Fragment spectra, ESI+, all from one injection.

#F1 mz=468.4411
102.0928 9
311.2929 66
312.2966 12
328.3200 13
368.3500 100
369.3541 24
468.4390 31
Tentative composition C29H58NO3+. This spectrum alone may not be enough to confirm it. tR 7.2 min.

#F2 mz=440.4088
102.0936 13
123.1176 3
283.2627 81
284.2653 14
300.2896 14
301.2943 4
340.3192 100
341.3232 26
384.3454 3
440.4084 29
The ion is C27H54NO3+. This scan alone may not settle the call. tR 6.7 min.

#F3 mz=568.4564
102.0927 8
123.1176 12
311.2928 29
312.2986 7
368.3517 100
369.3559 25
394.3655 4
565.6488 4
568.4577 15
C33H62NO6+; most likely C33H61NO6 as [M+H]+. No structure assigned. This scan alone may not settle the call. Confidence 0.82. tR 7.4 min.
Ranked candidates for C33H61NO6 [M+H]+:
CCCCCCCCCCCCCCCCCC(=O)OCCN1C(C)(C)CC(OC(=O)CCC(=O)O)CC1(C)C (in silico) 0.18
none of these 0.82

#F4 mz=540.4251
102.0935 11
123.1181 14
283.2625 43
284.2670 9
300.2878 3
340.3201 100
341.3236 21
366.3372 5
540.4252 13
C31H58NO6+; most likely C31H57NO6 as [M+H]+. No structure assigned. Class: Fatty Acyls. Confidence 0.81. tR 6.8 min.
Ranked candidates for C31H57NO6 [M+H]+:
CCCCCCCCCCCCCCCC(=O)OCCN1C(C)(C)CC(OC(=O)CCC(=O)O)CC1(C)C (in silico) 0.23
none of these 0.77

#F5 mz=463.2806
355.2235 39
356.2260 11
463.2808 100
C28H40NaO4+; most likely C28H40O4 as [M+Na]+. No structure assigned. Confidence 0.75. tR 7.7 min.
Ranked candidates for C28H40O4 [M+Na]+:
Jiangxienone, CC(C)C(C)C=CC(C)C1CCC2C(=CC(=O)OC3(C)CCC=CC3=O)C(=O)CCC21C 0.48
none of these 0.52

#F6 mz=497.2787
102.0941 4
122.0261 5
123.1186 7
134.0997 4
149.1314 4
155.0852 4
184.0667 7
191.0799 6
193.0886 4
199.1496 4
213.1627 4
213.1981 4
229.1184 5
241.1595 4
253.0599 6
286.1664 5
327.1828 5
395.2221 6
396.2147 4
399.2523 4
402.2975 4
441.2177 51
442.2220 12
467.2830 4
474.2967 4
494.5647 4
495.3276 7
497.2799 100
Neutral losses: C4H8 to 441.2177. C28H43NaO4P+; most likely C28H43O4P as [M+Na]+. No structure assigned. Another ion of the same compound would help confirm this. Confidence 0.81. tR 7.1 min.

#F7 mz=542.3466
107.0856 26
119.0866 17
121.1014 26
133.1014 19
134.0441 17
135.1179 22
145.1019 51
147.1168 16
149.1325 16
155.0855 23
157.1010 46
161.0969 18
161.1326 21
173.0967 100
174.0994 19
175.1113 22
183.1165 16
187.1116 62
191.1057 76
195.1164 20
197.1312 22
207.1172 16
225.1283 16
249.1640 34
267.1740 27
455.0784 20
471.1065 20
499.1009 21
Small ions: 157.1010 C12H13+, 145.1019 C11H13+, 121.1014 C9H13+. tR 6.6 min.

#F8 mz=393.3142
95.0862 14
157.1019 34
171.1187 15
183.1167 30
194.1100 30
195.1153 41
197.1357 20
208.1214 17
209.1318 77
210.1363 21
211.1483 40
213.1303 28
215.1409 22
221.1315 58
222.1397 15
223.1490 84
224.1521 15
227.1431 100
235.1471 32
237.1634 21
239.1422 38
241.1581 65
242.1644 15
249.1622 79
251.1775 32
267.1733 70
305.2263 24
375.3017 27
Tentative composition C28H41O+. Confidence 0.80. tR 7.6 min.

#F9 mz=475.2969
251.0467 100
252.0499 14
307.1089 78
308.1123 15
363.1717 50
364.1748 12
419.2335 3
C28H44O4P+; most likely C28H43O4P as [M+H]+. No structure assigned. Class: Organic phosphoric acids and derivatives. Confidence 0.90. tR 7.0 min.
Ranked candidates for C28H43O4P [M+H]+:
bis(2,4-ditert-butylphenyl) hydrogen phosphate, CC(C)(C)c1ccc(OP(=O)(O)Oc2ccc(C(C)(C)C)cc2C(C)(C)C)c(C(C)(C)C)c1 0.30
bis(2,6-ditert-butylphenyl) hydrogen phosphate, CC(C)(C)c1cccc(C(C)(C)C)c1OP(=O)(O)Oc1c(C(C)(C)C)cccc1C(C)(C)C 0.07
CC(C)(C)CC(C)(C)c1ccc(OP(=O)(O)Oc2ccc(C(C)(C)CC(C)(C)C)cc2)cc1 0.04
bis(3,5-ditert-butylphenyl) hydrogen phosphate, CC(C)(C)c1cc(OP(=O)(O)Oc2cc(C(C)(C)C)cc(C(C)(C)C)c2)cc(C(C)(C)C)c1 0.03
none of these 0.56

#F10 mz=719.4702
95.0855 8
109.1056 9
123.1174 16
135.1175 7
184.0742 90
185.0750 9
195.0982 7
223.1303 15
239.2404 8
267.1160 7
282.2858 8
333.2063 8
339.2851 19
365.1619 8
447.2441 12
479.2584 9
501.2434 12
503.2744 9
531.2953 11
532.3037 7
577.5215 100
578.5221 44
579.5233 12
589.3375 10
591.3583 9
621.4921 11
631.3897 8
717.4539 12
Small ions: 135.1175 C10H15+, 123.1174 C9H15+, 95.0855 C7H11+. tR 7.7 min.

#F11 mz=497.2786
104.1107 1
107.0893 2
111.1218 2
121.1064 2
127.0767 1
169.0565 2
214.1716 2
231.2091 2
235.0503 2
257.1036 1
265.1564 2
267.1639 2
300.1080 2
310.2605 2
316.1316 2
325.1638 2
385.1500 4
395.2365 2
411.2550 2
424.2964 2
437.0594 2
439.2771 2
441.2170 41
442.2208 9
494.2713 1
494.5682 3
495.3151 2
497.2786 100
Neutral losses: C4H8 to 441.2170. C28H43NaO4P+; most likely C28H43O4P as [M+Na]+. No structure assigned. Class: Organic phosphoric acids and derivatives. Another ion of the same compound would help confirm this. Confidence 0.84. tR 7.0 min.

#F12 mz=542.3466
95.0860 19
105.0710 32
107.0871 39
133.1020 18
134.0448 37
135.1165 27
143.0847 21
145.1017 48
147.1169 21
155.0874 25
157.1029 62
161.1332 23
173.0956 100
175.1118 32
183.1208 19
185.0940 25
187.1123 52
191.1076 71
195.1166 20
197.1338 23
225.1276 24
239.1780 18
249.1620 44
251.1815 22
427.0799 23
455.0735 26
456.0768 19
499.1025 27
Small ions: 161.1332 C12H17+, 145.1017 C11H13+, 135.1165 C10H15+. tR 6.6 min.

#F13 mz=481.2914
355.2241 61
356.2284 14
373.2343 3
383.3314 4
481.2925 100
C28H42NaO5+; most likely C28H42O5 as [M+Na]+. No structure assigned. Class: Prenol lipids. Confidence 0.83. tR 7.3 min.
Ranked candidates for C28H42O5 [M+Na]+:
Chaxine B, CC(C)C(C)C=CC(C)C1CCC2C(=CC(=O)OC3(C)CCC(O)CC3=O)C(=O)CCC21C 0.30
CC(C)C(C)C=CC(C)C1CCC2C(=CC(=O)OC3CCC(C)(O)C(=O)C3)C(=O)CCC21C 0.05
none of these 0.65

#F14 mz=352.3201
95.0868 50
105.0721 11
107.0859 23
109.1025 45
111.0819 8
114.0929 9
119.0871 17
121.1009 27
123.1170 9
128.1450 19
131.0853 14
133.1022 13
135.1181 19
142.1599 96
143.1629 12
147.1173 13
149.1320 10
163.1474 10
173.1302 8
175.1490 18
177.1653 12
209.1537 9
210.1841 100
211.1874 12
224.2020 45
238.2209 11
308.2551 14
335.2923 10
Tentative composition C22H42NO2+. This scan alone may not settle the call. tR 7.0 min.

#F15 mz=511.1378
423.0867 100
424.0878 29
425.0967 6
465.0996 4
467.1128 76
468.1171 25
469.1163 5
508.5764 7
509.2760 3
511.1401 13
Tentative formulas, best first: C22H27N2O10S+, score 0.16. tR 6.9 min.

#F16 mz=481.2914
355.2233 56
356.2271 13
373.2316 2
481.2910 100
C28H42NaO5+; most likely C28H42O5 as [M+Na]+. No structure assigned. Confidence 0.79. tR 7.3 min.
Ranked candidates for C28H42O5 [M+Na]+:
Chaxine B, CC(C)C(C)C=CC(C)C1CCC2C(=CC(=O)OC3(C)CCC(O)CC3=O)C(=O)CCC21C 0.30
CC(C)C(C)C=CC(C)C1CCC2C(=CC(=O)OC3CCC(C)(O)C(=O)C3)C(=O)CCC21C 0.03
none of these 0.67

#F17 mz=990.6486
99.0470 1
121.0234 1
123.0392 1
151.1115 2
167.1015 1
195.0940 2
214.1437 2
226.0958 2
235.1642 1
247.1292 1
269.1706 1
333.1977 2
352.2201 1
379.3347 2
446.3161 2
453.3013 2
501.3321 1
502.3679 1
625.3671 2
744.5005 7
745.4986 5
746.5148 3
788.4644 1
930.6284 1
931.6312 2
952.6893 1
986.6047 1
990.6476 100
Neutral losses: C2H4O2 to 930.6284. tR 7.2 min.

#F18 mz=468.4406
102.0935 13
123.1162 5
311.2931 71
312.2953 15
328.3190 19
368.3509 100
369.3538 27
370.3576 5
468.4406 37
Tentative composition C29H58NO3+. This spectrum alone may not be enough to confirm it. tR 7.3 min.

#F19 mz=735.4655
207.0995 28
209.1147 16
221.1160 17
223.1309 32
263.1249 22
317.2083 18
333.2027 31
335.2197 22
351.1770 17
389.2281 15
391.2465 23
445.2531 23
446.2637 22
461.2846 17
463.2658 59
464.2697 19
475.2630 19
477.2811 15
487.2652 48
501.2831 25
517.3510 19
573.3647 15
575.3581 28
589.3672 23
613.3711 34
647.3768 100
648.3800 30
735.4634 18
Peaks explained: 647.3768 C34H56NaO10+, 487.2652 C26H40NaO7+, 463.2658 C24H40NaO7+. Tentative composition C39H68NaO11+. Confidence 0.51. tR 7.3 min.

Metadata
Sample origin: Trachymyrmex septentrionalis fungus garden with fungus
Instrument: maXis
Study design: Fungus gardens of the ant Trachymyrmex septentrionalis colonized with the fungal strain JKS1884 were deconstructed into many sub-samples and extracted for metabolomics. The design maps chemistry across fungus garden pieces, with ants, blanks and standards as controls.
Extract: dichloromethane-methanol 2:1
Material: fungus garden
Strain: JKS1884
Method: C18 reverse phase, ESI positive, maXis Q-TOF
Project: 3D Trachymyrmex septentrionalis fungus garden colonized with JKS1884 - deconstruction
